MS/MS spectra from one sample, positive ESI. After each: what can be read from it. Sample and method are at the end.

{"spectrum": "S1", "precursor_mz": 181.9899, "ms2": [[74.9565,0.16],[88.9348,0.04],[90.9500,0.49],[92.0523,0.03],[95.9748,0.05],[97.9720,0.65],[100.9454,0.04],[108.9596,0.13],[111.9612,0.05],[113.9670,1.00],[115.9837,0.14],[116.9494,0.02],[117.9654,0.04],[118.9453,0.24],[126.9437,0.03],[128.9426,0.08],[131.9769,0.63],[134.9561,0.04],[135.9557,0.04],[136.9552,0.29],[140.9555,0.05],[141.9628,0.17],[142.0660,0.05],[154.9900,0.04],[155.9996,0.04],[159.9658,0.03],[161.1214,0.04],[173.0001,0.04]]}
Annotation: Likely inorganic or metal-containing ion. Observed at 14 s.

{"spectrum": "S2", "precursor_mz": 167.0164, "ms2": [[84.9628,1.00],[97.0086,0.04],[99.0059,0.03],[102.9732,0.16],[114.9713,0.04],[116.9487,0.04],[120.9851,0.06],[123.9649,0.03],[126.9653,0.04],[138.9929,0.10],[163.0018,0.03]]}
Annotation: Likely inorganic or metal-containing ion. Observed at 92 s.

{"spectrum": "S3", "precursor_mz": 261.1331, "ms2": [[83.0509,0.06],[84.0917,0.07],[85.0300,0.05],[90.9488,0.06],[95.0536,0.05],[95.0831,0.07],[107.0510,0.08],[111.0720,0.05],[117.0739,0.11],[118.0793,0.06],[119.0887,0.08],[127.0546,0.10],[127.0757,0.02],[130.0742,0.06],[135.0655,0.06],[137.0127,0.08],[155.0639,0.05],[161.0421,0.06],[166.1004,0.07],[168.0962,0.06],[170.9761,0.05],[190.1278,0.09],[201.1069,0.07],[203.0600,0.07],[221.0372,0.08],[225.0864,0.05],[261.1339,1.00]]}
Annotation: Formula: undetermined. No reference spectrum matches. Observed at 133 s.

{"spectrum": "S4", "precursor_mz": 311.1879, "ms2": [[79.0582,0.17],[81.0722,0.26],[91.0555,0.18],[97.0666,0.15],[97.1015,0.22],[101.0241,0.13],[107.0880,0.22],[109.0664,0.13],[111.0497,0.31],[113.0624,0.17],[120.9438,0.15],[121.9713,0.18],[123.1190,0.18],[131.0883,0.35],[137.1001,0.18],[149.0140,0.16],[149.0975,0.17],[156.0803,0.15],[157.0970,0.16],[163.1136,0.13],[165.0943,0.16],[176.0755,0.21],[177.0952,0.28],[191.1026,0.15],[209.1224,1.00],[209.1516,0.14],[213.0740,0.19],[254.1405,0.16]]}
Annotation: Formula: undetermined. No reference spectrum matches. Observed at 156 s.

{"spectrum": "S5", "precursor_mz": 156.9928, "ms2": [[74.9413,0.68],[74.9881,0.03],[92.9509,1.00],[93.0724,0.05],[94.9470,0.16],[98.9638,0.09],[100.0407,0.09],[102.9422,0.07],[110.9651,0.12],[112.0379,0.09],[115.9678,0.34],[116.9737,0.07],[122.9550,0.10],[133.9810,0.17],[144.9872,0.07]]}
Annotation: Likely inorganic or metal-containing ion. Observed at 173 s.

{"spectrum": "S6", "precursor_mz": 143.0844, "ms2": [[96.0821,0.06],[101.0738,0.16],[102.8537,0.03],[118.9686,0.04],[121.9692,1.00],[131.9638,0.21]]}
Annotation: Mass differences fit C2H2O to 101.0738. Formula: undetermined. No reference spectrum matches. Observed at 512 s.

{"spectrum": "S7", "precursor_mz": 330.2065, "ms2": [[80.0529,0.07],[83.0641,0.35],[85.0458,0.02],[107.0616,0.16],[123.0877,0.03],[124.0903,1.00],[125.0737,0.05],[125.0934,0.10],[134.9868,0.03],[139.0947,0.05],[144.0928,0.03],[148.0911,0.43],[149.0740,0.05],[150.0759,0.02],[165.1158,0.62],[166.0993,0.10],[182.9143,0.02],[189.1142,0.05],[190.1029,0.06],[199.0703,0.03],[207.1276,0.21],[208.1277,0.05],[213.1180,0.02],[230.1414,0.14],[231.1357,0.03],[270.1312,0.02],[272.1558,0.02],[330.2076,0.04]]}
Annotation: Tentative composition C20H28NO3+. Another ion of the same compound would help confirm this. Observed at 553 s.

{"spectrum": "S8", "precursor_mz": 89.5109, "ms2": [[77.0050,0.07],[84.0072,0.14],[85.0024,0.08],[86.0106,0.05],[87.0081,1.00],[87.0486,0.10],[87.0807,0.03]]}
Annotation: Formula: undetermined. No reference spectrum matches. Observed at 578 s.

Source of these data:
Listed for the study as a whole: Mus musculus, Leishmania major
Acquired on: maXis
Data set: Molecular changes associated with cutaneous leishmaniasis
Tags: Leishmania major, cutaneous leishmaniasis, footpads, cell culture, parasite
